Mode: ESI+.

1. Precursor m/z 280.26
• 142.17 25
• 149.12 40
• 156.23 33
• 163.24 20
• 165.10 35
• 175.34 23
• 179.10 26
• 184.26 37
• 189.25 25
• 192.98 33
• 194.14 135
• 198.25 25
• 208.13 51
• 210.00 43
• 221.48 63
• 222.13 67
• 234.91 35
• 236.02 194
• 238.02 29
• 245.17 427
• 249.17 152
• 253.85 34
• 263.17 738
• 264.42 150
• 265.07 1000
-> Best ion formula, uncertain: C18H34NO+. The call may need more than this one scan. Eluted at 2644 s. Collision energy 35.

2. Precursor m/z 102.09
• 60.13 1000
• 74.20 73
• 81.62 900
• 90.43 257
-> Best ion formula, uncertain: C5H12NO+. The call may need more than this one scan. Eluted at 2662 s. Collision energy 35.

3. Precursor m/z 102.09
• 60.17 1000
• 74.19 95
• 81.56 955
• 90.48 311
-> Best ion formula, uncertain: C5H12NO+. The call may need more than this one scan. Eluted at 2687 s. Collision energy 35.

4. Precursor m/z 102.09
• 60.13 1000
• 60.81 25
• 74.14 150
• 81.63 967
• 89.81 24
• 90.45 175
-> Best ion formula, uncertain: C5H12NO+. The call may need more than this one scan. Eluted at 2701 s. Collision energy 35.

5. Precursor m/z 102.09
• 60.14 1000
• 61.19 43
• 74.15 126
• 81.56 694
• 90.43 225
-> Best ion formula, uncertain: C5H12NO+. The call may need more than this one scan. Eluted at 2704 s. Collision energy 35.

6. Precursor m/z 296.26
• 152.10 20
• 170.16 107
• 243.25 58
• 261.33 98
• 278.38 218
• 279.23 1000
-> Best ion formula, uncertain: C18H34NO2+. The call may need more than this one scan. Eluted at 2732 s. Collision energy 35.

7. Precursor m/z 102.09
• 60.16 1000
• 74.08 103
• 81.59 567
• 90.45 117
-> Best ion formula, uncertain: C5H12NO+. The call may need more than this one scan. Eluted at 2746 s. Collision energy 35.

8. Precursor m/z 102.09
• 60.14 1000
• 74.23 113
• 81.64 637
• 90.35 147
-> Best ion formula, uncertain: C5H12NO+. The call may need more than this one scan. Eluted at 2749 s. Collision energy 35.

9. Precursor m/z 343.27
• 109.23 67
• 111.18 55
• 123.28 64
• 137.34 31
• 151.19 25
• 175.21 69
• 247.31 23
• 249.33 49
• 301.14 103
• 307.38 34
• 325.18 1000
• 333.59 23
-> Best ion formula, uncertain: C20H39O2S+. The call may need more than this one scan. Eluted at 2786 s. Collision energy 35.

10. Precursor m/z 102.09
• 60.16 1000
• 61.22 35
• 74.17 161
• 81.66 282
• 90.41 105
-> Best ion formula, uncertain: C5H12NO+. The call may need more than this one scan. Eluted at 2816 s. Collision energy 35.

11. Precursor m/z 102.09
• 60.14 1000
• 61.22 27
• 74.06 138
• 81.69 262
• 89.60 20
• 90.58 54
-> Best ion formula, uncertain: C5H12NO+. The call may need more than this one scan. Eluted at 2819 s. Collision energy 35.

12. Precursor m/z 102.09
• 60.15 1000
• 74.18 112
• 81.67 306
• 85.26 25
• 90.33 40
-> Best ion formula, uncertain: C5H12NO+. The call may need more than this one scan. Eluted at 2835 s. Collision energy 35.

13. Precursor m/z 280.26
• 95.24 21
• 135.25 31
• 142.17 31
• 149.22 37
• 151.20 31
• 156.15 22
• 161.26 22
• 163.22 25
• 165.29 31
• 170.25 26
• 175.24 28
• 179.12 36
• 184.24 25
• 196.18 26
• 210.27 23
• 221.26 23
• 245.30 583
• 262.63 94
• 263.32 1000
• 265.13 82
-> Best ion formula, uncertain: C18H34NO+. Another ion of the same compound would help confirm this. Eluted at 2885 s. Collision energy 35.

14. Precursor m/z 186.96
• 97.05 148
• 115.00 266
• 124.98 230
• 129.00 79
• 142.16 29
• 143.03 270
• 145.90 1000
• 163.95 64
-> Likely inorganic or metal-containing ion. This scan alone may not settle the call. Eluted at 3421 s. Collision energy 35.

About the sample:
Listed for the study as a whole: Physcomitrium patens, blank sample
MS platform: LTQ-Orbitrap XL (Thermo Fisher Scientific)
Sample: tissue: gametophore; strain: Gransden; organism: Physcomitrium patens; treatment: control
Data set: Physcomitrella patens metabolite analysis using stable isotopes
